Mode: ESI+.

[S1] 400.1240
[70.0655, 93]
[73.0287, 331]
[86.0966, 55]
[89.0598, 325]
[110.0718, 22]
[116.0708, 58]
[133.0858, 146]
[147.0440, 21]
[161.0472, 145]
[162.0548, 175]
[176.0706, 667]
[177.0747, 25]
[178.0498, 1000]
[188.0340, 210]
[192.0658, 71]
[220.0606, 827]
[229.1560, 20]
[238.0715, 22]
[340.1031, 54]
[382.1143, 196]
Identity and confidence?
Precursor loses H2O to 382.1143, C6H12O6 to 220.0606. Ion formula probably C17H22NO10+. Confidence 0.64. Eluted at 60 s.

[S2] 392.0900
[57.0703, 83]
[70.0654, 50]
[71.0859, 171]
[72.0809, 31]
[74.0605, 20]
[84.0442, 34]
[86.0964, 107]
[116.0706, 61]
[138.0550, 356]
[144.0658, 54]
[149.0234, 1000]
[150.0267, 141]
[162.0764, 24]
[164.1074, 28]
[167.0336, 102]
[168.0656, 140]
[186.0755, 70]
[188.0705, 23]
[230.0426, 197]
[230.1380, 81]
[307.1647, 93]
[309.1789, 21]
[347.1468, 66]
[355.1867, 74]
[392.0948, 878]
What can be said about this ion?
Small ions: 86.0964 C5H12N+, 71.0859 C5H11+, 57.0703 C4H9+. Eluted at 52 s.

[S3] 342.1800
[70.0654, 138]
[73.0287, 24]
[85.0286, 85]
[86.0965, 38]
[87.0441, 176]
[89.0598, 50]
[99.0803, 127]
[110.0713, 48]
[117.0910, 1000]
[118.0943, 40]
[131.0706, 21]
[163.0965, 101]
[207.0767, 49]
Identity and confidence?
Small ions: 87.0441 C4H7O2+, 85.0286 C4H5O2+, 70.0654 C4H8N+. Candidate ion formulas, none certain: C19H24N3O3+ 0.47. Eluted at 53 s.

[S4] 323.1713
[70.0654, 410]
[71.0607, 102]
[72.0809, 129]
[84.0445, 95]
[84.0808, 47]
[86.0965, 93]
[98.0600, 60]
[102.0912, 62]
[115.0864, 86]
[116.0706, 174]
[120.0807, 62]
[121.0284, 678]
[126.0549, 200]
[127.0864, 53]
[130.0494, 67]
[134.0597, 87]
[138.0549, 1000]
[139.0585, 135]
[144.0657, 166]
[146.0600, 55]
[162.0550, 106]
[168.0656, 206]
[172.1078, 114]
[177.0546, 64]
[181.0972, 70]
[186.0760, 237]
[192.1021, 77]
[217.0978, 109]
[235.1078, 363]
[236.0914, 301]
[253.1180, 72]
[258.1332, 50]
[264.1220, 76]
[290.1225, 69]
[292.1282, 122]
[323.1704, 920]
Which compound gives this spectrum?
Precursor loses CH5N to 292.1282. Ion formula probably C15H23N4O4+. Confidence 0.55. Eluted at 40 s.

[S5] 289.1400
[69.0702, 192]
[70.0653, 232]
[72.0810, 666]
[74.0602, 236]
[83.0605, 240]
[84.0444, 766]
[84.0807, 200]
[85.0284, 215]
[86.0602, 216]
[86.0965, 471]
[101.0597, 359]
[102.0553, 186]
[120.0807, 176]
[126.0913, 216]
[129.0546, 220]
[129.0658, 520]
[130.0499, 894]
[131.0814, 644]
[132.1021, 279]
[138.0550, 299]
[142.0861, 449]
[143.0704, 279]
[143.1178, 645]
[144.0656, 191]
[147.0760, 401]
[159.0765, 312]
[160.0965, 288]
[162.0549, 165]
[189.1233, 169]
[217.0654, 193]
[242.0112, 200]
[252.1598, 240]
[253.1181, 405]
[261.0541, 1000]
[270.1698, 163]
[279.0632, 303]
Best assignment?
Precursor loses 2 H2O to 253.1181, C8H13NO5 to 86.0602. Ion C12H21N2O6+, likely [M+H]+ of C12H20N2O6; structure open. Likely class: Carboxylic acids and derivatives. Confidence 0.75. Eluted at 45 s.

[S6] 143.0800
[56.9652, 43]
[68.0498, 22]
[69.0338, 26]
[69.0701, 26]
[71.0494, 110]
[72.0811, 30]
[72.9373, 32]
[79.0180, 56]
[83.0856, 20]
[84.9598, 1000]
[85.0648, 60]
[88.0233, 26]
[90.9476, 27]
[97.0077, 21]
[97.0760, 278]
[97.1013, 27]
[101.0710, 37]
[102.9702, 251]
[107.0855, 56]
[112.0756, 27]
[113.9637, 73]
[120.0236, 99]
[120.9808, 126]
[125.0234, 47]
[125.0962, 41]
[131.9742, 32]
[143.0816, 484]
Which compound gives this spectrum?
Small ions: 97.0760 C5H9N2+, 71.0494 C4H7O+. Eluted at 58 s.

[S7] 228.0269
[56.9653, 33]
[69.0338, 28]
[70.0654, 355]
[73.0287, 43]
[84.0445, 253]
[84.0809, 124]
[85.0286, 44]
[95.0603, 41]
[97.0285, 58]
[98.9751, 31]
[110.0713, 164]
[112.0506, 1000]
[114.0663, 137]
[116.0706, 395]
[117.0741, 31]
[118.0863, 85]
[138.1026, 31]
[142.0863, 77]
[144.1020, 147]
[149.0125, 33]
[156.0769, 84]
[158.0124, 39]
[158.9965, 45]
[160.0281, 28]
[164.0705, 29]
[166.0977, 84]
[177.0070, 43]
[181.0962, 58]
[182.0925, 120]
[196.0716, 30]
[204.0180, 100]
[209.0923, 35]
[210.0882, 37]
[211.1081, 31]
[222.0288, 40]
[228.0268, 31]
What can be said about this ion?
Composition C7H11KNO5+; not identified further. Another ion of the same compound would help confirm this. Eluted at 18 s.

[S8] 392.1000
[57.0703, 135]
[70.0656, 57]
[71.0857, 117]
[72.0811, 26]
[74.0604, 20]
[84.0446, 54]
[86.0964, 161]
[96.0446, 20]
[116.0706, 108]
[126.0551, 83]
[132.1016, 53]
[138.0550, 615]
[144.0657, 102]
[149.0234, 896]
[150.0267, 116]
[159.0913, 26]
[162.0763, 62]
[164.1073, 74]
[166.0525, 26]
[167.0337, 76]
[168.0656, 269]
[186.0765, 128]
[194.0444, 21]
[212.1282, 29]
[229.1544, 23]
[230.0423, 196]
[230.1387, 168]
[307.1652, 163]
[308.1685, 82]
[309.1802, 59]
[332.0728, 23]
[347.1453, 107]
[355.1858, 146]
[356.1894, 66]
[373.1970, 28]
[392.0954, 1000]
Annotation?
Small ions: 86.0964 C5H12N+, 71.0857 C5H11+, 57.0703 C4H9+. Commonly read as 86.0964 (leucine or isoleucine immonium), though other structures fit. Candidate ion formulas, none certain: C15H22NO9S+ 0.15. Eluted at 64 s.

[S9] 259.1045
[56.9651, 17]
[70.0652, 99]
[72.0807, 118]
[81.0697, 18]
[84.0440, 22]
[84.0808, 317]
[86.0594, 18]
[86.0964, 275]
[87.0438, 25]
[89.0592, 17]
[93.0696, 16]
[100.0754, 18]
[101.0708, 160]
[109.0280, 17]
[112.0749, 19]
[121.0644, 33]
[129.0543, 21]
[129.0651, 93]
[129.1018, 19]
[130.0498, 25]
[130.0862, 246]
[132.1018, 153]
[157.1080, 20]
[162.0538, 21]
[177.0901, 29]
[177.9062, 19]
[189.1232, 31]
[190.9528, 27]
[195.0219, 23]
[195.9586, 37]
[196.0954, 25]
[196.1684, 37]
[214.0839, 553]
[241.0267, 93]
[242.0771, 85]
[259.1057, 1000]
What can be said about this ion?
Precursor loses NH3 to 242.0771, CH3NO to 214.0839. Ion C12H16N2NaO3+, likely [M+Na]+ of C12H16N2O3; structure open. Another ion of the same compound would help confirm this. Confidence 0.79. Eluted at 47 s.

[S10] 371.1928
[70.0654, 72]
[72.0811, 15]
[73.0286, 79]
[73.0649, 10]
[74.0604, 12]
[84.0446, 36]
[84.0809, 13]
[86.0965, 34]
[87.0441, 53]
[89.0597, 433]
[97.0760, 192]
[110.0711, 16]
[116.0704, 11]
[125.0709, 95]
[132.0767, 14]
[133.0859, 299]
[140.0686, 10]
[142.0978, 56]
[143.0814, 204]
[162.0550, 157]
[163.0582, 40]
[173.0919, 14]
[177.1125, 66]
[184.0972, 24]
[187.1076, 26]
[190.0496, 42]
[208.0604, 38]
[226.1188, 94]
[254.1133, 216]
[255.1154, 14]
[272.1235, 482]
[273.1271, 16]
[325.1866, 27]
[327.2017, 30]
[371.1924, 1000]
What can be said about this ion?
Small ions: 143.0814 C6H11N2O2+, 97.0760 C5H9N2+, 89.0597 C4H9O2+. Commonly read as 89.0597 (polyethylene glycol unit), though other structures fit. Candidate ion formulas, none certain: C16H27N4O6+ 0.31. Eluted at 38 s.

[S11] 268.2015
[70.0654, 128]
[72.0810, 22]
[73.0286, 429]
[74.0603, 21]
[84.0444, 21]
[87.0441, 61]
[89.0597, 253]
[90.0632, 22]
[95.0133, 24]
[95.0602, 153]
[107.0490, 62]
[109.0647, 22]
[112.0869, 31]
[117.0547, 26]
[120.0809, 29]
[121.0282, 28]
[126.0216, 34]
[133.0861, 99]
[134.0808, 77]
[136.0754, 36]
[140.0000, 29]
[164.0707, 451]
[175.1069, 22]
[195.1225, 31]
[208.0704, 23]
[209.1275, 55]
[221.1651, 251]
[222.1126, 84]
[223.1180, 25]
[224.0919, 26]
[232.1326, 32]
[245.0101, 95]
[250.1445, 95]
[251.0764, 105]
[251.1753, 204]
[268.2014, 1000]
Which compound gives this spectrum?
Precursor loses NH3 to 251.1753, C3H9N to 209.1275. Ion formula probably C14H26N3O2+. Confidence 0.66. Eluted at 65 s.

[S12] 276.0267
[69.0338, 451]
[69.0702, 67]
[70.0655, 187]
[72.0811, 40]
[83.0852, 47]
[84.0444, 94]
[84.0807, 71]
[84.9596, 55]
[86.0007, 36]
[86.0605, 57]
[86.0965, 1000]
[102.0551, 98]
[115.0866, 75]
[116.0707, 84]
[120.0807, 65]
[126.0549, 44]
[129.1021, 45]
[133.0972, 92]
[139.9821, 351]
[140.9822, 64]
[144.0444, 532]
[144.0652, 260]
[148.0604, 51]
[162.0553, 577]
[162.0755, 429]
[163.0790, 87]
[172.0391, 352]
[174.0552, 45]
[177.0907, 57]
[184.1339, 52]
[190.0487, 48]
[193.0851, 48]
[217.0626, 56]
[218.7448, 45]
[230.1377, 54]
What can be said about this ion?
Ion C11H11KNO5+, likely [M+K]+ of C11H11NO5; structure open. Another ion of the same compound would help confirm this. Confidence 0.87. Eluted at 76 s.

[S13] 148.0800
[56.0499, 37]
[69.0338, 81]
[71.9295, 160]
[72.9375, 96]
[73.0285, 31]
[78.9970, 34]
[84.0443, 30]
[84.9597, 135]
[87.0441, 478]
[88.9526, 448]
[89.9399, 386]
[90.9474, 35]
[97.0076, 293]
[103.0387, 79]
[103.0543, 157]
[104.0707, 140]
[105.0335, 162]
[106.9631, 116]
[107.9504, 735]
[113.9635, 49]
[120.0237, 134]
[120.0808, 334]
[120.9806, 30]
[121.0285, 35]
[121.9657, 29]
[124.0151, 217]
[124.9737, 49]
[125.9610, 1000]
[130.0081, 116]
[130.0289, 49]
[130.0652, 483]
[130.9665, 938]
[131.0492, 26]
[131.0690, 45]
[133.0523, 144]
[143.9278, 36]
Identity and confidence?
No annotation. Eluted at 6 s.

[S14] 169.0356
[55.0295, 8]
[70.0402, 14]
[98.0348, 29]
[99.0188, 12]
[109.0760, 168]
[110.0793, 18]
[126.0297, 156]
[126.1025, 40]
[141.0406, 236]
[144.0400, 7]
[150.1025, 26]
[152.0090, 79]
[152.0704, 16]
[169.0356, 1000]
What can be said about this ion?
Precursor loses NH3 to 152.0090, CO to 141.0406, HNCO to 126.0297. Likely Uric acid, O=c1[nH]c(=O)c2[nH]c(O)nc2[nH]1 (C5H4N4O3, [M+H]+). Likely class: Imidazopyrimidines. Confidence 0.84. Eluted at 21 s.
Candidates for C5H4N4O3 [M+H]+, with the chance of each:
  84% Uric acid, O=c1[nH]c(=O)c2[nH]c(O)nc2[nH]1
  4% 2,4-dihydro-1H-pyrazolo[4,3-d]pyrimidine-3,5,7-trione, O=c1[nH]c(=O)c2[nH][nH]c(=O)c2[nH]1
  12% something else

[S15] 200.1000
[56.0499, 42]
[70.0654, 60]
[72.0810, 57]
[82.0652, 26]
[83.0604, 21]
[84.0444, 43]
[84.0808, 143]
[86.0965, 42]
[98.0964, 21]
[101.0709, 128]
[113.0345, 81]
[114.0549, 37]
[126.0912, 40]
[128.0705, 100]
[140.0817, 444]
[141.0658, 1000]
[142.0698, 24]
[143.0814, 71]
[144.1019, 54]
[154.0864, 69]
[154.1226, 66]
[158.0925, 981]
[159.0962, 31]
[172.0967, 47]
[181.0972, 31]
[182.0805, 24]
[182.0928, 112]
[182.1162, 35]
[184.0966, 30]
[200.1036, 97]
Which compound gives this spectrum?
Small ions: 101.0709 C4H9N2O+, 72.0810 C4H10N+, 70.0654 C4H8N+. Eluted at 25 s.

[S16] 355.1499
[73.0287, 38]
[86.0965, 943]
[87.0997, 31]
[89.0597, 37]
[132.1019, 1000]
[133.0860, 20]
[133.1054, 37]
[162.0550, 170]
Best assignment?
Ion formula probably C16H23N2O7+. Confidence 0.52. Eluted at 24 s.

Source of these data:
Source given for the study: environmental samples
Acquired on: Q Exactive
Preparation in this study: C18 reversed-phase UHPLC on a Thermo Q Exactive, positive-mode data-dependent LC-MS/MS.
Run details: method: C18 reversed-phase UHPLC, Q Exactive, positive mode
Dataset: EMP 500 Metabolomics
